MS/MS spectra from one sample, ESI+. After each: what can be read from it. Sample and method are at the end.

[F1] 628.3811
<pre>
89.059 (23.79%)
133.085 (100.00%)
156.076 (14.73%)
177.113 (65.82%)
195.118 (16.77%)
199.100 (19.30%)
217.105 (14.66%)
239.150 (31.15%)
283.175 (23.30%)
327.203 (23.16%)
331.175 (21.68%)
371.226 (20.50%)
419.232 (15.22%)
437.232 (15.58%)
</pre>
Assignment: Fragments with one fitting formula: 89.059 C4H9O2+. Candidate ion formulas, none certain: C36H54NO8+ (92% of fragment height). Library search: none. Eluted at 3.9 min.

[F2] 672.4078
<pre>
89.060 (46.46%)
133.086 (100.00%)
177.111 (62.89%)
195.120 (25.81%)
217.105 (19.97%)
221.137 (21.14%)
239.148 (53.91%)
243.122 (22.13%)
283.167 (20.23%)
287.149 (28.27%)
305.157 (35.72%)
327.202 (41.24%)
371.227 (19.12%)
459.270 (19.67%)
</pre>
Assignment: Fragments with one fitting formula: 89.060 C4H9O2+. Candidate ion formulas, none certain: C38H58NO9+ (91% of fragment height). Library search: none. Eluted at 4.0 min.

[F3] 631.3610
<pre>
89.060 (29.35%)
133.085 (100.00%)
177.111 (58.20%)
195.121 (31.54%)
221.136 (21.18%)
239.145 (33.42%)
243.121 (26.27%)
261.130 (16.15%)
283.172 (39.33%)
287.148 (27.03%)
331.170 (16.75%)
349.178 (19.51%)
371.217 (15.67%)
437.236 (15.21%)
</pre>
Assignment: Fragments with one fitting formula: 89.060 C4H9O2+. No formula scored well. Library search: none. Eluted at 4.0 min.

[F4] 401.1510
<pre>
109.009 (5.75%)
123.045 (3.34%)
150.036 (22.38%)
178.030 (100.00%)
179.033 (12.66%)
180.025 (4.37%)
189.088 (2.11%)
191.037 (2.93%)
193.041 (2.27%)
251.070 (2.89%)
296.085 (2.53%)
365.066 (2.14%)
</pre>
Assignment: Tentatively CC(=O)OC1C(=O)N(CCN(C)C)c2ccccc2SC1c1ccc(O)cc1 (C21H24N2O4S, [M+H]+). Class: Benzothiazepines. Confidence 0.53. Eluted at 4.0 min.
Peaks:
- 150.036 C8H8NS+
- 178.030 C9H8NOS+
Ranked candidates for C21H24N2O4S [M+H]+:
- CC(=O)OC1C(=O)N(CCN(C)C)c2ccccc2SC1c1ccc(O)cc1 (53%)
- N-Desmethyl Diltiazem, CNCCN1C(=O)C(OC(C)=O)C(c2ccc(OC)cc2)Sc2ccccc21 (13%)
- something else (34%)

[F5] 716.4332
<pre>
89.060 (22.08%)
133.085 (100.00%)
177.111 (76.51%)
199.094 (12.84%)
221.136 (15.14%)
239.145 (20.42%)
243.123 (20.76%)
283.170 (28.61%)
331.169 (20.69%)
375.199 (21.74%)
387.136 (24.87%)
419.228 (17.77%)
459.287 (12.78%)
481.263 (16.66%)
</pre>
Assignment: Fragments with one fitting formula: 89.060 C4H9O2+. No formula scored well. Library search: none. Eluted at 4.0 min.

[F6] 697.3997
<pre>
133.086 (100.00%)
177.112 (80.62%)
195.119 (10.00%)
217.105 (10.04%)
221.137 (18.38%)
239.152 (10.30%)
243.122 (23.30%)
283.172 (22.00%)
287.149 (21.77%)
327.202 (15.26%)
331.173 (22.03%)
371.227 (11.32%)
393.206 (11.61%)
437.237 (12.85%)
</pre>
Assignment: Best ion formula, uncertain: C33H61O15+. A better scan would help confirm this. Confidence 0.78. Eluted at 4.1 min.
Peaks:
- 133.086 C6H13O3+
- 177.112 C8H17O4+
- 217.105 C10H17O5+
- 221.137 C10H21O5+
- 243.122 C12H19O5+
- 283.172 C12H27O7+
- 287.149 C14H23O6+
- 327.202 C14H31O8+
- 331.173 C16H27O7+
- 371.227 C16H35O9+
- 437.237 C20H37O10+

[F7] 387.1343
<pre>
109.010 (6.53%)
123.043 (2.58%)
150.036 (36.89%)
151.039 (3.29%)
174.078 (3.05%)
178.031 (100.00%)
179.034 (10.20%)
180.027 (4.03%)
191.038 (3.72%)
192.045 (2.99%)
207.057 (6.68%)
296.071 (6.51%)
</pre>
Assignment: Likely CNCCN1C(=O)C(OC(C)=O)C(c2ccc(O)cc2)Sc2ccccc21 (C20H22N2O4S, [M+H]+). Class: Benzothiazepines. Confidence 0.74. Eluted at 4.1 min.
Peaks:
- 109.010 C6H5S+
- 150.036 C8H8NS+
- 178.031 C9H8NOS+
- 180.027 C8H6NO4+
- 207.057 C10H11N2OS+
- 296.071 C17H14NO2S+ (C3H9NO2 lost)
Ranked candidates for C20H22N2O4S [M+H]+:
- CNCCN1C(=O)C(OC(C)=O)C(c2ccc(O)cc2)Sc2ccccc21 (74%)
- something else (26%)

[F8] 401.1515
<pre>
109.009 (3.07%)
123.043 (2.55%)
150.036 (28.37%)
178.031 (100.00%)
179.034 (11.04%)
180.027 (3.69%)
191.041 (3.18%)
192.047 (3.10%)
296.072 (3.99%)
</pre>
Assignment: Tentatively CC(=O)OC1C(=O)N(CCN(C)C)c2ccccc2SC1c1ccc(O)cc1 (C21H24N2O4S, [M+H]+). Class: Benzothiazepines. Confidence 0.56. Eluted at 4.1 min.
Peaks:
- 150.036 C8H8NS+
- 178.031 C9H8NOS+
Ranked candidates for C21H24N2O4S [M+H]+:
- CC(=O)OC1C(=O)N(CCN(C)C)c2ccccc2SC1c1ccc(O)cc1 (56%)
- N-Desmethyl Diltiazem, CNCCN1C(=O)C(OC(C)=O)C(c2ccc(OC)cc2)Sc2ccccc21 (13%)
- something else (31%)

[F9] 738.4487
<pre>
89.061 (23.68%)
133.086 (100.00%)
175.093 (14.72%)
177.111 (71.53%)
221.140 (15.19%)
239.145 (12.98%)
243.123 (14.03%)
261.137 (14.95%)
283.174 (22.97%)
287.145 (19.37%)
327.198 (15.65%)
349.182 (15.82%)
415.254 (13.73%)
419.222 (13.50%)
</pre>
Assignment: No formula scored well. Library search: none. Eluted at 4.1 min.

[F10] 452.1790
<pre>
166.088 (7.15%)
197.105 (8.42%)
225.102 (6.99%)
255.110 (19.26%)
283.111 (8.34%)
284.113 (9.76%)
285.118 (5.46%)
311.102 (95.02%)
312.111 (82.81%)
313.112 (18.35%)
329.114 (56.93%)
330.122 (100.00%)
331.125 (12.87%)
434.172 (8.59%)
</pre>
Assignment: Candidate ion formulas, none certain: C24H26N3O6+ (91% of fragment height); C20H32NNaO7P+ (100% of fragment height). If right, neutral C24H25N3O6, [M+H]+. If C24H26N3O6+: peaks explained: 434.172 C24H24N3O5+, 330.122 C20H16N3O2+, 311.102 C17H15N2O4+, 284.113 C13H18NO6+, 283.111 C21H15O+, 255.110 C15H15N2O2+, 225.102 C14H13N2O+, 197.105 C13H13N2+. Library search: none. Eluted at 4.1 min.

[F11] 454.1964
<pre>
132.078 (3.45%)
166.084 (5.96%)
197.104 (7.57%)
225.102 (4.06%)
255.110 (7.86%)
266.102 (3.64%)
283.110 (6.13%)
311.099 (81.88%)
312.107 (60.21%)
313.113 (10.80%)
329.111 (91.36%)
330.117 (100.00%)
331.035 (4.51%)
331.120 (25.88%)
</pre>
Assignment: Candidate ion formulas, none certain: C24H28N3O6+ (90% of fragment height). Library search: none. Eluted at 4.2 min.

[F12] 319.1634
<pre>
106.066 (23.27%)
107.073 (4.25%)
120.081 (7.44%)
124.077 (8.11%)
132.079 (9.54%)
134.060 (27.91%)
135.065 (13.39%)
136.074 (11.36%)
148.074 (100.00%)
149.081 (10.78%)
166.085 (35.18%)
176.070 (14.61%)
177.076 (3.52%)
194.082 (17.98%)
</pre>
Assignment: C17H23N2O4+; most likely C17H22N2O4 as [M+H]+. No structure assigned. Confidence 0.85. Eluted at 4.2 min.
Peaks:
- 120.081 C8H10N+
- 134.060 C8H8NO+
- 136.074 C8H10NO+
- 148.074 C9H10NO+
- 149.081 C6H13O4+
- 166.085 C9H12NO2+
- 176.070 C10H10NO2+

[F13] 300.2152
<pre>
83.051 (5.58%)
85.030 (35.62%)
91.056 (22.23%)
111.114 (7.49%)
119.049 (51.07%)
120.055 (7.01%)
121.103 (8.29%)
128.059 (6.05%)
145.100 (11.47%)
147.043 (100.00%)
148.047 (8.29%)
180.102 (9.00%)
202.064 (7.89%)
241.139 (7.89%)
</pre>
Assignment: Ion formula C16H30NO4+; adduct and structure open. A better scan would help confirm this. Confidence 0.95. Eluted at 4.3 min.
Peaks:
- 119.049 C8H7O+
- 145.100 C11H13+
- 147.043 C9H7O2+

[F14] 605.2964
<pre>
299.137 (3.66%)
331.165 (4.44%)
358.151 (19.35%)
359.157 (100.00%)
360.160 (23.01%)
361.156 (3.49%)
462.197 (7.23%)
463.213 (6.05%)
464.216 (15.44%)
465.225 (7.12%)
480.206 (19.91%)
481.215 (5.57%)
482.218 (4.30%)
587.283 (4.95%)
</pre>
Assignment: Best ion formula, uncertain: C33H41N4O7+. Confidence 0.54. Eluted at 4.3 min.
Peaks:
- 331.165 C18H23N2O4+
- 462.197 C26H28N3O5+
- 465.225 C28H33O6+
- 587.283 C33H39N4O6+ (H2O lost)

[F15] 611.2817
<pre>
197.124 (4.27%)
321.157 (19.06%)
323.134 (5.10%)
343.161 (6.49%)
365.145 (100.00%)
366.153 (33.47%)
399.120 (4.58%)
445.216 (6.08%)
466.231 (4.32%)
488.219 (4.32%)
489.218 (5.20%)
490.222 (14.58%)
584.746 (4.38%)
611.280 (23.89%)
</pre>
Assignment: C33H40N4NaO6+; most likely C33H40N4O6 as [M+Na]+. No structure assigned. Class: Tetrapyrroles and derivatives. This ion alone may not settle the call. Confidence 0.83. Eluted at 4.5 min.
Peaks:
- 489.218 C32H29N2O3+
- 611.280 C33H40N4NaO6+ (precursor)

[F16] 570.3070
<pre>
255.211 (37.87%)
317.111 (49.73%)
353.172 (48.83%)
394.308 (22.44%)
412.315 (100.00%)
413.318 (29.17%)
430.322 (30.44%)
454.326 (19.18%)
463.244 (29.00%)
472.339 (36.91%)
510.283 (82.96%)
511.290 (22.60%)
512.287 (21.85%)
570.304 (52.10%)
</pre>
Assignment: C29H48NO8S+; most likely C29H47NO8S as [M+H]+. No structure assigned. Class: Steroids and steroid derivatives. Confidence 0.90. Eluted at 4.5 min.
Peaks:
- 255.211 C19H27+
- 394.308 C27H40NO+
- 472.339 C29H46NO4+ (H2O4S lost)
- 510.283 C27H44NO6S+ (C2H4O2 lost)
- 570.304 C29H48NO8S+ (precursor)

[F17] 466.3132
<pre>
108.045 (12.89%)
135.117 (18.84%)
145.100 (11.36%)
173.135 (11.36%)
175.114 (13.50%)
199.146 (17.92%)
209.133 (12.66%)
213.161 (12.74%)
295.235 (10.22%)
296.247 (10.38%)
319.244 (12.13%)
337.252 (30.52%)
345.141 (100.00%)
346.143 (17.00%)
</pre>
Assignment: Best ion formula, uncertain: C26H44NO6+. Eluted at 4.6 min.

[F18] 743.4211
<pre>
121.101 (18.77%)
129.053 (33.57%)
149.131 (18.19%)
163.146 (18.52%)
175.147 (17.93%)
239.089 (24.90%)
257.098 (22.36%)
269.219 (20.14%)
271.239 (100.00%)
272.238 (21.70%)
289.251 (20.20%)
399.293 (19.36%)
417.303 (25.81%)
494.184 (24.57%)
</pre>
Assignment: C38H63O14+; most likely C38H62O14 as [M+H]+. No structure assigned. Class: Prenol lipids. Confidence 0.74. Eluted at 4.6 min.
Peaks:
- 121.101 C9H13+
- 129.053 C6H9O3+
- 149.131 C11H17+
- 163.146 C12H19+
- 175.147 C13H19+
- 239.089 C12H15O5+
- 271.239 C20H31+
- 289.251 C20H33O+

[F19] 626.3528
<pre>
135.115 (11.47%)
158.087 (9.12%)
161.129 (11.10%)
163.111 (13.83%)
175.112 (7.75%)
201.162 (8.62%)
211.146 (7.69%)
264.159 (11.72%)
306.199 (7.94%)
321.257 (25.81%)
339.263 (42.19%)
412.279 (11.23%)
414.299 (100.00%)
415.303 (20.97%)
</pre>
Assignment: C32H52NO11+; most likely C32H51NO11 as [M+H]+. No structure assigned. Confidence 0.76. Eluted at 4.7 min.
Peaks:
- 135.115 C10H15+
- 163.111 C11H15O+
- 175.112 C12H15O+
- 201.162 C15H21+
- 211.146 C16H19+
- 264.159 C15H22NO3+
- 321.257 C24H33+
- 414.299 C26H40NO3+
Ranked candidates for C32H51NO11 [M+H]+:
- Glycochenodeoxycholic acid 3-glucuronide, CC(CCC(=O)NCC(=O)O)C1CCC2C3C(O)CC4CC(OC5OC(C(=O)O)C(O)C(O)C5O)CCC4(C)C3CCC12C (15%)
- CC(CCC(=O)NCC(=O)O)C1CCC2C3CCC4CC(OC5OC(C(=O)O)C(O)C(O)C5O)CCC4(C)C3CC(O)C12C (in silico) (11%)
- something else (74%)

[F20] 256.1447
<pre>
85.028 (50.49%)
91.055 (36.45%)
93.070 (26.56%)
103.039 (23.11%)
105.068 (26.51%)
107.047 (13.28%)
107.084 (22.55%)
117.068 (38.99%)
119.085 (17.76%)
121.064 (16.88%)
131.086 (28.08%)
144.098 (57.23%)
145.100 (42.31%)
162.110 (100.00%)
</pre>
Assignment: Fragments with one fitting formula: 145.100 C11H13+, 131.086 C10H11+, 93.070 C7H9+, 91.055 C7H7+. No formula scored well. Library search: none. Eluted at 4.7 min.

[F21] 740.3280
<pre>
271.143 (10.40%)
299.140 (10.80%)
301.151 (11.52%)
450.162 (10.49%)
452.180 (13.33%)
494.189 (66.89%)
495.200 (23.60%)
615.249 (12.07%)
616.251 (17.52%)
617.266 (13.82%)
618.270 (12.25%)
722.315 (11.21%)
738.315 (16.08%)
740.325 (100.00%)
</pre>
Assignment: Neutral losses: H2O to 722.315. Candidate ion formulas, none certain: C45H46N3O7+ (100% of fragment height). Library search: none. Eluted at 4.7 min.

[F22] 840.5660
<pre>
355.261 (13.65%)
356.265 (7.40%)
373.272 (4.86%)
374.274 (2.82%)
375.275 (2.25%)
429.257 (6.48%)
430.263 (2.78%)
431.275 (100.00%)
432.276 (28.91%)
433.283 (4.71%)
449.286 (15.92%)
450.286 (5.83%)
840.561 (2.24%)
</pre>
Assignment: Best ion formula, uncertain: C48H80NaO10+. What was isolated is the M+1 isotope of that ion. Confidence 0.51. Eluted at 4.8 min.

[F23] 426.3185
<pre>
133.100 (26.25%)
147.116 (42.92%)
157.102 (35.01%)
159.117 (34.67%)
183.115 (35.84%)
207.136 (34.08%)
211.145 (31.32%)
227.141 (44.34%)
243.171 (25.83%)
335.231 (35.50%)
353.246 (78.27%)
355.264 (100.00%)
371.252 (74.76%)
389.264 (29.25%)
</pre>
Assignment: C24H44NO5+; most likely C24H40O5 as [M+NH4]+. No structure assigned. Confidence 0.78. Eluted at 4.9 min.
Peaks:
- 133.100 C10H13+
- 147.116 C11H15+
- 157.102 C12H13+
- 159.117 C12H15+
- 183.115 C14H15+
- 207.136 C13H19O2+
- 227.141 C16H19O+
- 355.264 C24H35O2+ (H9NO3 lost)

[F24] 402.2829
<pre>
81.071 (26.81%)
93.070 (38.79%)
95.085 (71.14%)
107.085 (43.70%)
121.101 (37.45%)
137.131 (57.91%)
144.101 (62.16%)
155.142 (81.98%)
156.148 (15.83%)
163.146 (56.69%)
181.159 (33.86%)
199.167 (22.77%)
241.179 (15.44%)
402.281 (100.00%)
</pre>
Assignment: C21H40NO6+; most likely C21H39NO6 as [M+H]+. No structure assigned. Confidence 0.88. Eluted at 4.9 min.
Peaks:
- 93.070 C7H9+
- 95.085 C7H11+
- 107.085 C8H11+
- 121.101 C9H13+
- 137.131 C10H17+
- 144.101 C7H14NO2+
- 155.142 C10H19O+
- 163.146 C12H19+
- 181.159 C12H21O+
- 199.167 C12H23O2+
- 241.179 C14H25O3+
- 402.281 C21H40NO6+ (precursor)

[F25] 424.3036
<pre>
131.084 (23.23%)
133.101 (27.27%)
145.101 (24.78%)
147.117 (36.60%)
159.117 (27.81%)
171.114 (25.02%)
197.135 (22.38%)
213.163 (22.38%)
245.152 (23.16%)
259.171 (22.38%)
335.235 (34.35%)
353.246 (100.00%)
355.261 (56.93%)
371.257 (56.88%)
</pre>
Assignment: Tentatively 3-Dehydrocholic acid, CC(CCC(=O)O)C1CCC2C3C(O)CC4CC(=O)CCC4(C)C3CC(O)C12C (C24H38O5, [M+NH4]+). Class: Steroids and steroid derivatives. Confidence 0.56. Eluted at 4.9 min.
Peaks:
- 131.084 C10H11+
- 133.101 C10H13+
- 145.101 C11H13+
- 147.117 C11H15+
- 159.117 C12H15+
- 213.163 C16H21+
- 335.235 C24H31O+ (H11NO4 lost)
- 353.246 C24H33O2+ (H9NO3 lost)
- 371.257 C24H35O3+ (2 H2O + NH3 lost)
Ranked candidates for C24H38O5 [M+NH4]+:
- 3-Dehydrocholic acid, CC(CCC(=O)O)C1CCC2C3C(O)CC4CC(=O)CCC4(C)C3CC(O)C12C (56%)
- CC(CCC(=O)O)C1CCC2C3CCC4CC(O)CC(=O)C4(C)C3CC(O)C12C (7%)
- something else (37%)

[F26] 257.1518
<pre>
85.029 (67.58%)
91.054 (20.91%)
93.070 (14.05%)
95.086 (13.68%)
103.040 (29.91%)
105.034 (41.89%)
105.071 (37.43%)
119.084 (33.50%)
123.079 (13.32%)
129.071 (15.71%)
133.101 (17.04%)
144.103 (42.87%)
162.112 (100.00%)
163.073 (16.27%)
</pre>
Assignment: Fragments with one fitting formula: 133.101 C10H13+, 95.086 C7H11+, 93.070 C7H9+, 91.054 C7H7+, 85.029 C4H5O2+. No formula scored well. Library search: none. Eluted at 4.9 min.

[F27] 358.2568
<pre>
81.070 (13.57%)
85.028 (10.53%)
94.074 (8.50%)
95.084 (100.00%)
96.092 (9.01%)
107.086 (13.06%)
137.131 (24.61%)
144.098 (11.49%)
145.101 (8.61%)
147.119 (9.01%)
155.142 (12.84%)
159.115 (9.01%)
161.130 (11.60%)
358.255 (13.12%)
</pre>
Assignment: Best ion formula, uncertain: C19H36NO5+. Confidence 0.52. Eluted at 4.9 min.
Peaks:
- 81.070 C6H9+
- 85.028 C4H5O2+
- 95.084 C7H11+
- 107.086 C8H11+
- 137.131 C10H17+
- 145.101 C11H13+
- 155.142 C10H19O+
- 159.115 C12H15+
- 161.130 C12H17+
- 358.255 C19H36NO5+ (precursor)

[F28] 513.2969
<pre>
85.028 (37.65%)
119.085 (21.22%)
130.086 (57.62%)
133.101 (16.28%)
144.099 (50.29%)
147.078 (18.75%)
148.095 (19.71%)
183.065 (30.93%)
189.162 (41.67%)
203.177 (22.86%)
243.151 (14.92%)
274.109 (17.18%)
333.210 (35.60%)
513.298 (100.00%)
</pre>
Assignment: Best ion formula, uncertain: C26H45N2O6S+. Confidence 0.56. Eluted at 4.9 min.
Peaks:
- 85.028 C4H5O2+
- 119.085 C9H11+
- 130.086 C6H12NO2+
- 133.101 C10H13+
- 148.095 C6H14NO3+
- 183.065 C9H11O4+
- 189.162 C14H21+
- 203.177 C15H23+
- 243.151 C12H23N2OS+
- 274.109 C12H20NO4S+
- 513.298 C26H45N2O6S+ (precursor)
Ranked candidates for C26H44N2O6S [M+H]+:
- CCCCCCCC=CC=CC=CC(CC(=O)OC(CC(=O)[O-])C[N+](C)(C)C)SCC(N)C(=O)O (in silico) (15%)
- something else (85%)

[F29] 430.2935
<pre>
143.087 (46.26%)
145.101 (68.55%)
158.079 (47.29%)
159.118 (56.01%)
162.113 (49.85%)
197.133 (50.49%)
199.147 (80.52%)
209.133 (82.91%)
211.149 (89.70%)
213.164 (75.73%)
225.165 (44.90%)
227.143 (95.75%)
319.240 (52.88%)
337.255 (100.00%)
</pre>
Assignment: Ion formula C26H40NO4+; adduct and structure open. Class: Steroids and steroid derivatives. Confidence 1.00. Eluted at 5.0 min.
Peaks:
- 145.101 C11H13+
- 158.079 C7H12NO3+
- 162.113 C7H16NO3+
- 199.147 C15H19+
- 209.133 C16H17+
- 211.149 C16H19+
- 213.164 C16H21+
- 227.143 C16H19O+
- 319.240 C24H31+

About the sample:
The study covers: Homo sapiens, Bacteria
Instrument: Orbitrap Fusion
Preparation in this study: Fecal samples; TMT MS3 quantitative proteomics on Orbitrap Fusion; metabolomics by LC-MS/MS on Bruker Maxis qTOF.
Study design: Fecal samples from patients with ulcerative colitis of varying endoscopic severity were profiled by metabolomics and TMT metaproteomics. The design compares severity groups (UC 1 to 5) based on clinical endoscopic scores.
Dataset: UC Severity Multiomics MSV000082094
Repository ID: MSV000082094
